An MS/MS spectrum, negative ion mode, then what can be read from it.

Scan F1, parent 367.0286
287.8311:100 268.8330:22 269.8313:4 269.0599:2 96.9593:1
Reads as inorganic or metal-containing ion. (p = 0.65). CE 35.
